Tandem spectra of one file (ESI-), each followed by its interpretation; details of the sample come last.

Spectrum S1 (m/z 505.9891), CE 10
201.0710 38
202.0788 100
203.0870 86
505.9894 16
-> Likely copper adduct ion: CuC13H18N3O12Cl-. Estimated probability 0.57. Retention time: 438 s.

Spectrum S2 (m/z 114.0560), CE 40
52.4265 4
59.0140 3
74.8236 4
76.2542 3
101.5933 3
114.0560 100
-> Best ion formula, uncertain: C5H8NO2-. This scan alone may not settle the call. Retention time: 451 s.

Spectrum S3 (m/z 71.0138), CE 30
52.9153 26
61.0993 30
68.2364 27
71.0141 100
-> Composition C3H3O2-; not identified further. Possibly formed in the source. Retention time: 451 s.

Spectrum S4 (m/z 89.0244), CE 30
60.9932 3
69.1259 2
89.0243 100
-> C3H5O3-; most likely C3H6O3 as [M-H]-. No structure assigned. This scan alone may not settle the call. Estimated probability 0.81. Retention time: 453 s.
Peaks: 89.0243 = C3H5O3- (precursor); 60.9932 = CHO3- loss of C2H4
Candidates for C3H6O3 [M-H]-, with the chance of each: monoethyl carbonate, CCOC(=O)O: 22%; 2-hydroperoxypropanal, CC(C=O)OO: 7%; 3-methyloxirane-2,2-diol, CC1OC1(O)O: 5%; something else: 66%

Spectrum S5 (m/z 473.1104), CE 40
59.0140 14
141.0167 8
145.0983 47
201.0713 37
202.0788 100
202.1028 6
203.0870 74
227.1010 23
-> Fragments with one fitting formula: 145.0983 C6H13N2O2-, 59.0140 C2H3O2-. No confident formula. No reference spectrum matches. Retention time: 453 s.

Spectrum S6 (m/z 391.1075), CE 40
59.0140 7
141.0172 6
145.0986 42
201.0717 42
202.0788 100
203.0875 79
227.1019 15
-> Fragments with one fitting formula: 145.0986 C6H13N2O2-, 59.0140 C2H3O2-. No confident formula. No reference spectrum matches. Retention time: 453 s.

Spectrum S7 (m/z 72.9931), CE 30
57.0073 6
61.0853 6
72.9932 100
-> Composition C2HO3-; not identified further. This ion alone may not settle the call. The spectrum may be mixed. Retention time: 454 s.

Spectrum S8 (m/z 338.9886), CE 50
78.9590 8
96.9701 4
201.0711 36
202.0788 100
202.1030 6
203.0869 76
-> Best ion formula, uncertain: C6H13O12P2-. Some main peaks are unassigned, so the spectrum may be mixed. Retention time: 454 s.

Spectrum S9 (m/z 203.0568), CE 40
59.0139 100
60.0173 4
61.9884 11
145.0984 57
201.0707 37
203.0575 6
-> Fragments with one fitting formula: 59.0139 C2H3O2-. No confident formula. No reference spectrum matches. The spectrum may be mixed. Retention time: 454 s.

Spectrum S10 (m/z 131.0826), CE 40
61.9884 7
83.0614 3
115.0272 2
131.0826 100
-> Composition C5H11N2O2-; not identified further. Retention time: 455 s.

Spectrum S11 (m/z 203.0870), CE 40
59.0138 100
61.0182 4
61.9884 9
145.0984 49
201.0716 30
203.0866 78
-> Fragments with one fitting formula: 145.0984 C6H13N2O2-, 59.0138 C2H3O2-. No confident formula. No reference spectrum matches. The spectrum may be mixed. Retention time: 455 s.

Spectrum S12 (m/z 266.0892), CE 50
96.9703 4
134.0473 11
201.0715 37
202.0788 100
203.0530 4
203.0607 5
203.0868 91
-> Losses from the precursor: C5H8O4 to 134.0473. Fragments with one fitting formula: 134.0473 C5H4N5-. No confident formula. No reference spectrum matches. Retention time: 456 s.

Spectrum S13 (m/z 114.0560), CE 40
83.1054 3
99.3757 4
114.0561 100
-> Composition C5H8NO2-; not identified further. This scan alone may not settle the call. Retention time: 456 s.

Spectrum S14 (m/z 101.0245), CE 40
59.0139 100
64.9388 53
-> Composition C4H5O3-; not identified further. This scan alone may not settle the call. Estimated probability 0.98. The spectrum may be mixed. Retention time: 457 s.
Peaks: 59.0139 = C2H3O2- loss of C2H2O

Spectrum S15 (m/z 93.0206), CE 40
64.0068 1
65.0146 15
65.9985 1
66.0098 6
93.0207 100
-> C3HN4-; most likely C3H2N4 as [M-H]-. No structure assigned. Retention time: 463 s.

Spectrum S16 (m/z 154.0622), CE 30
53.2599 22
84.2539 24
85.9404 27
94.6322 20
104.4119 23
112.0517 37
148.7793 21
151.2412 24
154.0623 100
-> Composition C6H8N3O2-; not identified further. This scan alone may not settle the call. Some main peaks are unassigned, so the spectrum may be mixed. Retention time: 464 s.

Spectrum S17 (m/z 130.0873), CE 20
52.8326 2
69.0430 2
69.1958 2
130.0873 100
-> Best ion formula, uncertain: C6H12NO2-. This scan alone may not settle the call. Retention time: 467 s.

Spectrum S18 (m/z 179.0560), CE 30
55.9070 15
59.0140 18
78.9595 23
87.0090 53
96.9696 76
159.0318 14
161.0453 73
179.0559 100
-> Composition C6H11O6-; not identified further. Likely class: Organooxygen compounds. Estimated probability 1.00. Retention time: 472 s.
Peaks: 179.0559 = C6H11O6- (precursor); 161.0453 = C6H9O5- loss of H2O; 87.0090 = C3H3O3- loss of C3H8O3; 59.0140 = C2H3O2-

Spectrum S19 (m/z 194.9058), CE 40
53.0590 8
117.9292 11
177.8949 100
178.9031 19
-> Reads as inorganic or metal-containing ion. Estimated probability 0.80. Retention time: 472 s.

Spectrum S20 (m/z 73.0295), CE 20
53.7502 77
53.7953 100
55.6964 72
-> Composition C3H5O2-; not identified further. Possibly formed in the source. Some main peaks are unassigned, so the spectrum may be mixed. Retention time: 473 s.

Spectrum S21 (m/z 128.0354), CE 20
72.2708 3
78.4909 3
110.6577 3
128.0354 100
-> Best ion formula, uncertain: C5H6NO3-. This scan alone may not settle the call. Retention time: 474 s.

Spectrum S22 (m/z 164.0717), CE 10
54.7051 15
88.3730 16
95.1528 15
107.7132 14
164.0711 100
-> Composition C9H10NO2-; not identified further. This scan alone may not settle the call. The spectrum may be mixed. Retention time: 475 s.

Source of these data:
Instrument: Thermo Orbitrap Exploris 120
Run type: pooled QC
Sample metadata: material: Tumor cells; chromatography: HILIC; Atlantis Premier BEH Z-HILIC Column (2.1 × 100 mm, 1.7 μm)
Project: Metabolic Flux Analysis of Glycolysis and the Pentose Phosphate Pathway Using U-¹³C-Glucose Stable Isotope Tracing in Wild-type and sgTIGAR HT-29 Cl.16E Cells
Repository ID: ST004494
